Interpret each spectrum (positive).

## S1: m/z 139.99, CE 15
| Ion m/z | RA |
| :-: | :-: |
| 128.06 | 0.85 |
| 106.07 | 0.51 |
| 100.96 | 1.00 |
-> Reads as inorganic or metal-containing ion. A better scan would help confirm this. (p = 0.78). It comes off at 642 s.

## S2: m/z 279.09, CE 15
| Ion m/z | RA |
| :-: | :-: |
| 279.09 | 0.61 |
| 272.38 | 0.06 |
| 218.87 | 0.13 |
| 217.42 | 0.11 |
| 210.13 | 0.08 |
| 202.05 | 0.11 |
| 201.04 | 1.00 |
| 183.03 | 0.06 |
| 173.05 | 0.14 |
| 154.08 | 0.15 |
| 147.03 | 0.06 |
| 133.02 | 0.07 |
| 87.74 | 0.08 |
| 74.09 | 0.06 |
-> [M+H]+ of C18H15OP; best candidate, uncertain: Triphenylphosphine oxide, O=P(c1ccccc1)(c1ccccc1)c1ccccc1. Class: Benzene and substituted derivatives. A better scan would help confirm this. (p = 0.58). It comes off at 682 s.
Possible structures for C18H15OP [M+H]+ (probability): Triphenylphosphine oxide, O=P(c1ccccc1)(c1ccccc1)c1ccccc1: 0.58 | none of these: 0.42

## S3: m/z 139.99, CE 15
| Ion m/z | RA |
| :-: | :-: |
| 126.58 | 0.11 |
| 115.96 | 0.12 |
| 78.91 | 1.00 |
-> Reads as inorganic or metal-containing ion. A better scan would help confirm this. (p = 0.77). It comes off at 687 s.

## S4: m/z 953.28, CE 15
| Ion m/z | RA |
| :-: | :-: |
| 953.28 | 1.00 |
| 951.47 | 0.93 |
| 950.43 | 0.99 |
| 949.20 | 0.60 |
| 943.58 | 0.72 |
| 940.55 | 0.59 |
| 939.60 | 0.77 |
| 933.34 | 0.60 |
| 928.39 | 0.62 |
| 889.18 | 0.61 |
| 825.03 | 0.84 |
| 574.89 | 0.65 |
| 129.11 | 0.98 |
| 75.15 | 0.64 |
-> Reads as multiply charged ion. Another ion of the same compound would help confirm this. (p = 0.90) The spectrum may be mixed. It comes off at 879 s.

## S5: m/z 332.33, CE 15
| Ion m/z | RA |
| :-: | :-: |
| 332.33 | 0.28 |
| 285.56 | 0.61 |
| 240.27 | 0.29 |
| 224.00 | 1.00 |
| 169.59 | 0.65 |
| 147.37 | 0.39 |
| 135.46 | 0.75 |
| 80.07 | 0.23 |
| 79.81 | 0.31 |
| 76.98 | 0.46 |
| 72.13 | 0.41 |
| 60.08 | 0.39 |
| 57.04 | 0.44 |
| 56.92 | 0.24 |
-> Composition C23H42N+; not identified further. A better scan would help confirm this. It comes off at 642 s.

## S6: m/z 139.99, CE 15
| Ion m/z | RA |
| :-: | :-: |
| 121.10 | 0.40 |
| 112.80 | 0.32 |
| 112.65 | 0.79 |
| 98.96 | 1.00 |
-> Reads as inorganic or metal-containing ion. A better scan would help confirm this. (p = 0.78). It comes off at 686 s.

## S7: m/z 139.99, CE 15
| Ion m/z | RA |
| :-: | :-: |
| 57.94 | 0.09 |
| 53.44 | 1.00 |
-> Reads as inorganic or metal-containing ion. A better scan would help confirm this. (p = 0.68). It comes off at 653 s.

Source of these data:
Instrument: Waters SYNAPT G2-S
